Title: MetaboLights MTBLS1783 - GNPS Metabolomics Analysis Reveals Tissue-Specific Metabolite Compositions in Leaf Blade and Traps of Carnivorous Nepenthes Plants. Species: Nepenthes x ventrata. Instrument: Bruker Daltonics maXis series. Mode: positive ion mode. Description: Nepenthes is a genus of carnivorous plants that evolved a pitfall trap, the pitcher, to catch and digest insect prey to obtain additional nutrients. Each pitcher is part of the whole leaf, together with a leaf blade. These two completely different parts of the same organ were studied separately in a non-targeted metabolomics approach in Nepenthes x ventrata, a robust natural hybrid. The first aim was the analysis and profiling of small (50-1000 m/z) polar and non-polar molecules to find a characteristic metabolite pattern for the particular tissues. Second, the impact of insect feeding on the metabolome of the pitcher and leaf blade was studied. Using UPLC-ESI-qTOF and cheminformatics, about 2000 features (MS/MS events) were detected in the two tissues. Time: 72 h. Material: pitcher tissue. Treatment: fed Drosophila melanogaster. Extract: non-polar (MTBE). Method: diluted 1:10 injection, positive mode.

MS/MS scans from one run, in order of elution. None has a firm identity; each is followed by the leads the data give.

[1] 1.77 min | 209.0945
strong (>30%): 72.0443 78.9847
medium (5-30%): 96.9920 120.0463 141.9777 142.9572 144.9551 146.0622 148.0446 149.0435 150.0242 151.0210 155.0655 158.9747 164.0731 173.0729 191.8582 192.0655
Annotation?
Ion formula probably C7H17N2O3S+. The call may need more than this one scan. Confidence 0.80.
Fragment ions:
m/z 173.0729 C7H13N2OS+ loss of 2 H2O
m/z 164.0731 C6H14NO2S+ loss of CH3NO
m/z 146.0622 C6H12NOS+ loss of CH5NO2
m/z 120.0463 C4H10NOS+ loss of C3H7NO2
m/z 96.9920 C4HO3+
m/z 78.9847 CH3O2S+
m/z 72.0443 C3H6NO+

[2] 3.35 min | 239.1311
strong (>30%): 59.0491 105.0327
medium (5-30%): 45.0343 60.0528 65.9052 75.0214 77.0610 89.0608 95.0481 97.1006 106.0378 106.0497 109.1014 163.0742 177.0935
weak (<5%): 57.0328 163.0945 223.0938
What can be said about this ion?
By mass alone: 109.1014 C8H13+, 97.1006 C7H13+, 59.0491 C3H7O+, 45.0343 C2H5O+.

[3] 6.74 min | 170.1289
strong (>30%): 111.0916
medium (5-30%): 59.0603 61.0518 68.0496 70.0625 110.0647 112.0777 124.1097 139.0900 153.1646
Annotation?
Ion C8H16N3O+, likely [M+H]+ of C8H15N3O; structure open. Confidence 0.80.
Fragment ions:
m/z 111.0916 C6H11N2+ loss of C2H5NO
m/z 68.0496 C4H6N+
m/z 59.0603 C2H7N2+

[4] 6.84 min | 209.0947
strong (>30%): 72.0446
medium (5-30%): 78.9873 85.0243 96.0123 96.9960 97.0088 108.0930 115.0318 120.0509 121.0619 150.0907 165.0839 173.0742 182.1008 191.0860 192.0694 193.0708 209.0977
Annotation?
Ion formula probably C7H17N2O3S+. The call may need more than this one scan. Confidence 0.75.
Fragment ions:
m/z 192.0694 C7H14NO3S+ loss of NH3
m/z 173.0742 C7H13N2OS+ loss of 2 H2O
m/z 115.0318 C4H7N2S+ loss of C3H10O3
m/z 96.9960 CH5O3S+
m/z 96.0123 CH6NO2S+
m/z 72.0446 C3H6NO+

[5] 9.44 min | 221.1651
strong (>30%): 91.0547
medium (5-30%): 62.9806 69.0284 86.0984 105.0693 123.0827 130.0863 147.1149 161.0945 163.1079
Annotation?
Ion formula probably C13H21N2O+. The call may need more than this one scan. Confidence 0.76.
Fragment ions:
m/z 105.0693 C8H9+
m/z 91.0547 C7H7+

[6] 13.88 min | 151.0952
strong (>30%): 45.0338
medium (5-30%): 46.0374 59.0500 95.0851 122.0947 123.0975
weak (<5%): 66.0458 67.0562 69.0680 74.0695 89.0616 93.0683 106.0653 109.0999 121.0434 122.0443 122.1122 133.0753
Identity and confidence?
Ion formula probably C6H15O4+. Confidence 0.59.
Fragment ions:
m/z 59.0500 C3H7O+ loss of C3H8O3
m/z 45.0338 C2H5O+

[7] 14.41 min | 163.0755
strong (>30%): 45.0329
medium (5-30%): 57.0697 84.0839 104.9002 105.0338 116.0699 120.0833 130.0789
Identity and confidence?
Ion C10H11O2+, likely [M+H]+ of C10H10O2; structure open. Confidence 0.82.
Chance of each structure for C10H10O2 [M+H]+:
Benzoylacetone, CC(=O)CC(=O)c1ccccc1 0.18
Allyl benzoate, C=CCOC(=O)c1ccccc1 0.14
cyclopropyl benzoate, O=C(OC1CC1)c1ccccc1 0.04
other 0.64
Fragment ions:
m/z 105.0338 C7H5O+ loss of C3H6O
m/z 45.0329 C2H5O+

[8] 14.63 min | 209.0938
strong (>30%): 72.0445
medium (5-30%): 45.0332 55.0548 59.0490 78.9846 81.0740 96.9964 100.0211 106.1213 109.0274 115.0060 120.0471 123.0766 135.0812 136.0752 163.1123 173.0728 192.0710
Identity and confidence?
Ion formula probably C7H17N2O3S+. The call may need more than this one scan. Confidence 0.75.
Fragment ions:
m/z 173.0728 C7H13N2OS+ loss of 2 H2O
m/z 123.0766 C3H11N2O3+ loss of C4H6S
m/z 120.0471 C4H10NOS+ loss of C3H7NO2
m/z 109.0274 C6H5O2+
m/z 100.0211 C4H6NS+
m/z 96.9964 CH5O3S+
m/z 78.9846 CH3O2S+
m/z 72.0445 C3H6NO+
m/z 59.0490 C3H7O+
m/z 55.0548 C4H7+
m/z 45.0332 C2H5O+

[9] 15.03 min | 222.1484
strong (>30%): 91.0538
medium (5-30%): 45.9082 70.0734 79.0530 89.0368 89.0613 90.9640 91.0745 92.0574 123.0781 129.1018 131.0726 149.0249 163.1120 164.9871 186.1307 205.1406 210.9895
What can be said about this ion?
Ion formula probably C13H20NO2+. Much of the strong signal is not assigned to this ion.

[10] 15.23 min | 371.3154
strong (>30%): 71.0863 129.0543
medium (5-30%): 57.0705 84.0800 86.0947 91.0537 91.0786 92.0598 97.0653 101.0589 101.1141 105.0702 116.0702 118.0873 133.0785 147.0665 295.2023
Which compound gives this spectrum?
By mass alone: 116.0702 C5H10NO2+, 105.0702 C8H9+, 97.0653 C6H9O+, 91.0537 C7H7+, 84.0800 C5H10N+, 71.0863 C5H11+, 57.0705 C4H9+.

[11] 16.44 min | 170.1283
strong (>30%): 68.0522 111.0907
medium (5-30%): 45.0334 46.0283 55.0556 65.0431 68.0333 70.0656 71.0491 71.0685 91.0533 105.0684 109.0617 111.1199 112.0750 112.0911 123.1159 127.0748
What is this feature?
Ion C8H16N3O+, likely [M+H]+ of C8H15N3O; structure open. Confidence 0.80.
Chance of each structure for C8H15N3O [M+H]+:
N-[(1-methylpiperidin-4-ylidene)amino]acetamide, CC(=O)NN=C1CCN(C)CC1 0.16
1-(3-amino-3,8-diazabicyclo[3.2.1]octan-8-yl)ethanone, CC(=O)N1C2CCC1CN(N)C2 0.05
other 0.79
Fragment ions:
m/z 112.0750 C6H10NO+ loss of C2H6N2
m/z 111.0907 C6H11N2+ loss of C2H5NO
m/z 91.0533 C7H7+ loss of CH9N3O
m/z 71.0491 C4H7O+ loss of C4H9N3
m/z 70.0656 C4H8N+
m/z 46.0283 CH4NO+
m/z 45.0334 C2H5O+

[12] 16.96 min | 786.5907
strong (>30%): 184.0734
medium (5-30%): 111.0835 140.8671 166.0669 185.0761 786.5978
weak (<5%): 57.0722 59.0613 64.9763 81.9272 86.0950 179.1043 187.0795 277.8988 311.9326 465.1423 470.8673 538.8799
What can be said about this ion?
The ion is C44H85NO8P+. A better scan would help confirm this. Confidence 0.97.
Fragment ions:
m/z 786.5978 precursor
m/z 184.0734 C5H15NO4P+
m/z 86.0950 C5H12N+

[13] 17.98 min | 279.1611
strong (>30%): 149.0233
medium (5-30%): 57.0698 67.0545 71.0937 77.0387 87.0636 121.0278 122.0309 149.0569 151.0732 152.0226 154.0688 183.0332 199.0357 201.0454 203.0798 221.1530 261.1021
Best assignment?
By mass alone: 77.0387 C6H5+, 67.0545 C5H7+, 57.0698 C4H9+.

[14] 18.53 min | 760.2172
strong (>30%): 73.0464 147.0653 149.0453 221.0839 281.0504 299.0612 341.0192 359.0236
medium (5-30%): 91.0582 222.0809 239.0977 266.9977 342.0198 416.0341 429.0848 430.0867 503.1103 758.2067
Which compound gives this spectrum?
No confident match or formula.

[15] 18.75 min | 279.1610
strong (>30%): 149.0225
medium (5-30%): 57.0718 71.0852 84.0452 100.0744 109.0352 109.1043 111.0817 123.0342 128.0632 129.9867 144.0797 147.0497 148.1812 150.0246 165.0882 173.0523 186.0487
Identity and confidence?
By mass alone: 84.0452 C4H6NO+, 71.0852 C5H11+.

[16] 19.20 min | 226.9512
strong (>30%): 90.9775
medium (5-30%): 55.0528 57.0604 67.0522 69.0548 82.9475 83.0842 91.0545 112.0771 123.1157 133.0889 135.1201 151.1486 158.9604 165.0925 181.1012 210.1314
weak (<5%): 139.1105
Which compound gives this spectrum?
Not annotated.

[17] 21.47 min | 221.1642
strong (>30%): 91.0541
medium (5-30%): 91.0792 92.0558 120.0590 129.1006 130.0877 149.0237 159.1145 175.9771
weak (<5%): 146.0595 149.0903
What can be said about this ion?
Ion C13H21N2O+, likely [M+H]+ of C13H20N2O; structure open. A better scan would help confirm this. Confidence 0.87.
Fragment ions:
m/z 91.0541 C7H7+

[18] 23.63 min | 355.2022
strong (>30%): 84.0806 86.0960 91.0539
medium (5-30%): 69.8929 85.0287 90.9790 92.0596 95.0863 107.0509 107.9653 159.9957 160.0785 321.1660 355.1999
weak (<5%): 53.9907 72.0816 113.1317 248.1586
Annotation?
Ion formula probably C21H27N2O3+. A better scan would help confirm this. Confidence 0.90.
Fragment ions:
m/z 355.1999 precursor
m/z 113.1317 C8H17+
m/z 95.0863 C7H11+
m/z 91.0539 C7H7+
m/z 86.0960 C5H12N+
m/z 85.0287 C4H5O2+
m/z 84.0806 C5H10N+
m/z 72.0816 C4H10N+

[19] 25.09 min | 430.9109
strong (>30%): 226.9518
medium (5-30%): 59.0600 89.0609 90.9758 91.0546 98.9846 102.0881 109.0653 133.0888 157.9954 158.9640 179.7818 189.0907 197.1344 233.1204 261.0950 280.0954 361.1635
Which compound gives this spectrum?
Probably not a sample metabolite as such: salt cluster ion, C6H6O12Na7+. A better scan would help confirm this. Confidence 0.76.

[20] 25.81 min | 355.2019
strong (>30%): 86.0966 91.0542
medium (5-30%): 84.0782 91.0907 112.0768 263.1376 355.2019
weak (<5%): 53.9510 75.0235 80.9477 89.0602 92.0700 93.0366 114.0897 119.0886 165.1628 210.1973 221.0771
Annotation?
By mass alone: 91.0542 C7H7+, 86.0966 C5H12N+. Possible markers: 91.0542 (benzyl or tropylium), 86.0966 (leucine or isoleucine immonium).

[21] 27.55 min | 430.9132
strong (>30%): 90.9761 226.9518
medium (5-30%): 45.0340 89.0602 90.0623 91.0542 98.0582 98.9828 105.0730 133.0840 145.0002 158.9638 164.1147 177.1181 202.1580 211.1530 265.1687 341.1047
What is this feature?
Likely inorganic or metal-containing ion. Confidence 0.80.

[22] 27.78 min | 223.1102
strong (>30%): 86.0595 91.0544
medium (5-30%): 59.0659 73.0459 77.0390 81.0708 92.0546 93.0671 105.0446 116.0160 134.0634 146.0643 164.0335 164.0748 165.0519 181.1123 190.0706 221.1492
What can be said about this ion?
Candidate ion formulas, none certain: C8H19N2O3S+ (score 0.59, explains 54%). If right, neutral C8H18N2O3S, [M+H]+. If C8H19N2O3S+: fragment formulas: 164.0748 C6H14NO2S+, 146.0643 C6H12NOS+, 134.0634 C5H12NOS+, 116.0160 C4H6NOS+, 105.0446 C6H5N2+, 91.0544 C7H7+, 86.0595 C4H8NO+, 81.0708 C6H9+, 77.0390 C6H5+.
